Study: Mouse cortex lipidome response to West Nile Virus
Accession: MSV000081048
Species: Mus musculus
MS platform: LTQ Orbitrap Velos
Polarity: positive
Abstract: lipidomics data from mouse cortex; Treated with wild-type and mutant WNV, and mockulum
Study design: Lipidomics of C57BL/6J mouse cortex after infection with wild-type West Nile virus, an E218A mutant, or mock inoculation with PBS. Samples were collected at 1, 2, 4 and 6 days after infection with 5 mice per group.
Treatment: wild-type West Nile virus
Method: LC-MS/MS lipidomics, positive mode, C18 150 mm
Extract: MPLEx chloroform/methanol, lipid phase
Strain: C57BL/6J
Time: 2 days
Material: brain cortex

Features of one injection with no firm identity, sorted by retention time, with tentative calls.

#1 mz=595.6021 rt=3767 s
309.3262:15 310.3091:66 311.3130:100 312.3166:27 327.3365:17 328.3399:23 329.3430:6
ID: Best ion formula, uncertain: C38H77N2O2+. The selected precursor is its M+2 isotope peak.

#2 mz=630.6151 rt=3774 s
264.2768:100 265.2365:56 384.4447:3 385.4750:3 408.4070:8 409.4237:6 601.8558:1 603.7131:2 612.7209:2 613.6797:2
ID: Best ion formula, uncertain: C42H80NO2+. Some main peaks are unassigned, so the spectrum may be mixed.

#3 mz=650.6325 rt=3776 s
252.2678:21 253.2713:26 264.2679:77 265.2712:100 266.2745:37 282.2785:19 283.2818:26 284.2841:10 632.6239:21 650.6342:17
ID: Reads as inorganic or metal-containing ion. This scan alone may not settle the call. Confidence 0.78.

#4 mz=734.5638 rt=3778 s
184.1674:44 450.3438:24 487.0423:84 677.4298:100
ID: Best ion formula, uncertain: C40H81NO8P+. This scan alone may not settle the call.

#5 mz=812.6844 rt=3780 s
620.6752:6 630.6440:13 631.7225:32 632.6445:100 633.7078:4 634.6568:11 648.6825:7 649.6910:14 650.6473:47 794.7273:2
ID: Best ion formula, uncertain: C48H92NO8+. The selected precursor is its M+2 isotope peak.

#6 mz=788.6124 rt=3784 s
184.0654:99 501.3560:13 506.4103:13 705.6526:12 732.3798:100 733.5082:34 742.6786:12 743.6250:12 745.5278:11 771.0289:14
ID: Best ion formula, uncertain: C44H87NO8P+.

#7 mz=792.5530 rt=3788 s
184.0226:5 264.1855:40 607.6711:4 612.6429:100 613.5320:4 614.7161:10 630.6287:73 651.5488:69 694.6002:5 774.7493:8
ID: The ion is C45H79NO8P+. This scan alone may not settle the call. Some main peaks are unassigned, so the spectrum may be mixed.

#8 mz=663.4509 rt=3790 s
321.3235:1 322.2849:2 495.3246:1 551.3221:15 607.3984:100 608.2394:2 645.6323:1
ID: The ion is C42H64O4P+. This scan alone may not settle the call. Some main peaks are unassigned, so the spectrum may be mixed.

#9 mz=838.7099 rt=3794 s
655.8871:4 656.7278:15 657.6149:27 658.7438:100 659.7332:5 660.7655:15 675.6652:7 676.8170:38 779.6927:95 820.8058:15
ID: The ion is C50H96NO8+. This scan alone may not settle the call.

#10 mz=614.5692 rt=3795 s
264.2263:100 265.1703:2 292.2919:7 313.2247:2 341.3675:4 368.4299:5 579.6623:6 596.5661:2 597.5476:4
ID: Best ion formula, uncertain: C37H76NO5+. This scan alone may not settle the call. Some main peaks are unassigned, so the spectrum may be mixed.

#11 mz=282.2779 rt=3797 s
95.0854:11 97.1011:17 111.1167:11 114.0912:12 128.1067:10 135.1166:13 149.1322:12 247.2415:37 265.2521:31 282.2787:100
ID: A weak lead: FA 18:1 amide, C18H35NO, [M+H]+. Confidence 0.53.
Assigned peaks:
95.0854 = C7H11+ loss of C11H25NO
97.1011 = C7H13+ loss of C11H23NO
111.1167 = C8H15+ loss of C10H21NO
114.0912 = C6H12NO+ loss of C12H24
128.1067 = C7H14NO+ loss of C11H22
135.1166 = C10H15+ loss of C8H21NO
149.1322 = C11H17+ loss of C7H19NO
247.2415 = C18H31+ loss of H2O + NH3
265.2521 = C18H33O+ loss of NH3
282.2787 = C18H36NO+ precursor

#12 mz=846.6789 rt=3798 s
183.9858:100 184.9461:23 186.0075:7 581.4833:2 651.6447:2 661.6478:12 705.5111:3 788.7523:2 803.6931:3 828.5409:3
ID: Best ion formula, uncertain: C48H95NO8P+. The selected precursor is its M+2 isotope peak.

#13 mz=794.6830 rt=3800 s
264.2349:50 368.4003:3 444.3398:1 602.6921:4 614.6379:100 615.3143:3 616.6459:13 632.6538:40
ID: The ion is C48H92NO7+. This scan alone may not settle the call.

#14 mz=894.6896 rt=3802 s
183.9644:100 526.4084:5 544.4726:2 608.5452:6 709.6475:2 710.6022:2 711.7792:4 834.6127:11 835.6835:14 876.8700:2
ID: Probably PC 44:4, C52H96NO8P, as [M+H]+. This scan alone may not settle the call. Confidence 0.83.
Assigned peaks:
183.9644 = C2H3NO7P+
834.6127 = C49H87O8P+•
835.6835 = C50H94NO6P+•

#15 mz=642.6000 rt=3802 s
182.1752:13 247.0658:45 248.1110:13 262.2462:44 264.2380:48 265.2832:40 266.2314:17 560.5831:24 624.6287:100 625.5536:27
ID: Best ion formula, uncertain: C39H80NO5+.

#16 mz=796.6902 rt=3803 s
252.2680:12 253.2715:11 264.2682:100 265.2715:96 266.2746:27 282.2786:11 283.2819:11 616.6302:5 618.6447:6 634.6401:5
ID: Best ion formula, uncertain: C48H92NO7+. The selected precursor is its M+2 isotope peak.

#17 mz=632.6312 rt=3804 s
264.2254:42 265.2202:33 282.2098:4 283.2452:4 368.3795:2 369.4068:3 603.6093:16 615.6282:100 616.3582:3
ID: A weak lead: Cer 42:1;O2, C42H83NO3, [M+H-H2O]+. This scan alone may not settle the call. Confidence 0.67.
Assigned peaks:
603.6093 = C41H79O2+ loss of CH3N

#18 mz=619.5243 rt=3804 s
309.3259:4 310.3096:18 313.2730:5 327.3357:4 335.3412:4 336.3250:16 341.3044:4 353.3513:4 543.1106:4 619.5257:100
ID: Best ion formula, uncertain: C37H72NaO5+. This spectrum alone may not be enough to confirm it.

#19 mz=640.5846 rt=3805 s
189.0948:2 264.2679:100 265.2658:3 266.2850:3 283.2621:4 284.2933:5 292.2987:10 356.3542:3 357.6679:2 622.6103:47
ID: Best ion formula, uncertain: C39H78NO5+. This scan alone may not settle the call. Confidence 0.88.
Assigned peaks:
264.2679 = C18H34N+
283.2621 = C18H35O2+
284.2933 = C18H38NO+
292.2987 = C20H38N+

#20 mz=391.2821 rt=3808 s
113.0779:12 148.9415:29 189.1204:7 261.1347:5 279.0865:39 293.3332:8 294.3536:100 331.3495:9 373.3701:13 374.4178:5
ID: The ion is C24H39O4+. This scan alone may not settle the call. Some main peaks are unassigned, so the spectrum may be mixed.

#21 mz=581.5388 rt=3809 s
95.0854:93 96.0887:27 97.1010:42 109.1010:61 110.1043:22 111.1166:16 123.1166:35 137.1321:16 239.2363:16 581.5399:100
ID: Small ions: 137.1321 C10H17+, 123.1166 C9H15+, 111.1166 C8H15+, 109.1010 C8H13+, 97.1010 C7H13+, 95.0854 C7H11+.

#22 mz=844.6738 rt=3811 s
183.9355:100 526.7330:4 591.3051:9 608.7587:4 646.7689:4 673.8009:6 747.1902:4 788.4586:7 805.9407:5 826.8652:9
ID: Best ion formula, uncertain: C48H95NO8P+. This scan alone may not settle the call.

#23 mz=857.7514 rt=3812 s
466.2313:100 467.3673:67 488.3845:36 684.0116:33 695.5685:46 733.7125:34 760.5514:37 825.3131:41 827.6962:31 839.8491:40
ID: Best ion formula, uncertain: C50H101N2O8+. This scan alone may not settle the call.

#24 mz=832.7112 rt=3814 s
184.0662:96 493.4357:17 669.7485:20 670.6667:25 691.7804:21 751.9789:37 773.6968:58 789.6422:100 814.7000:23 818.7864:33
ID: Best ion formula, uncertain: C48H96NO9+. The selected precursor is its M+2 isotope peak.

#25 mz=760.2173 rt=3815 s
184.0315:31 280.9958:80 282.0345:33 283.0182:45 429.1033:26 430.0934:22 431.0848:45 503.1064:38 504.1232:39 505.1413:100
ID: Reads as siloxane background ion. This scan alone may not settle the call. Confidence 0.93.

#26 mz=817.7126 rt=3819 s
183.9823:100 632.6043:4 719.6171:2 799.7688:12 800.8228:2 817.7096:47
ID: Best ion formula, uncertain: C47H98N2O6P+. This scan alone may not settle the call. Some main peaks are unassigned, so the spectrum may be mixed.

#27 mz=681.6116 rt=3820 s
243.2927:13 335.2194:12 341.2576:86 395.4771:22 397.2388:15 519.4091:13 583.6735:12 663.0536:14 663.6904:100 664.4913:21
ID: Best ion formula, uncertain: C41H81N2O5+. This scan alone may not settle the call.

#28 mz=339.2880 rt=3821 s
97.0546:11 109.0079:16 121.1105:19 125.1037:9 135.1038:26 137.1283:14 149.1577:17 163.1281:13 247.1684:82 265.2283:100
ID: The ion is C21H39O3+. This scan alone may not settle the call. Some main peaks are unassigned, so the spectrum may be mixed.

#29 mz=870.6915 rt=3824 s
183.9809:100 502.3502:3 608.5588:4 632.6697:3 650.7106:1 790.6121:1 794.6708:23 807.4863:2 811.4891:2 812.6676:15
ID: Best ion formula, uncertain: C50H97NO8P+.

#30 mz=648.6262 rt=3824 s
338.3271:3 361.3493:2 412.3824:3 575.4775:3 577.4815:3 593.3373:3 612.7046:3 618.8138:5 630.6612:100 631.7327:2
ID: The ion is C42H82NO3+. This scan alone may not settle the call. Some main peaks are unassigned, so the spectrum may be mixed.

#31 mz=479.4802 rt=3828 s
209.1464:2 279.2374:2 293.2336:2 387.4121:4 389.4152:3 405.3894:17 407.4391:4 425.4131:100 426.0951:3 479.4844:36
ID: Best ion formula, uncertain: C32H63O2+. This scan alone may not settle the call. Some main peaks are unassigned, so the spectrum may be mixed.

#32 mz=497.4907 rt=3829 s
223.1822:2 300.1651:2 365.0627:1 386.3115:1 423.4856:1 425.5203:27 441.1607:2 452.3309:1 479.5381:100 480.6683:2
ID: Best ion formula, uncertain: C32H65O3+. This scan alone may not settle the call. Some main peaks are unassigned, so the spectrum may be mixed.

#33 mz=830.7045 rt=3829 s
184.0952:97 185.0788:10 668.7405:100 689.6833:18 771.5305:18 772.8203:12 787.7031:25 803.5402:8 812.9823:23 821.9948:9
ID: Best ion formula, uncertain: C48H96NO9+. This scan alone may not settle the call.

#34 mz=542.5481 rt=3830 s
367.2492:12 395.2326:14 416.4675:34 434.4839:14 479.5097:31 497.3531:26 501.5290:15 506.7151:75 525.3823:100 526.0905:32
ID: Best ion formula, uncertain: C34H72NO3+. This scan alone may not settle the call. Some main peaks are unassigned, so the spectrum may be mixed.
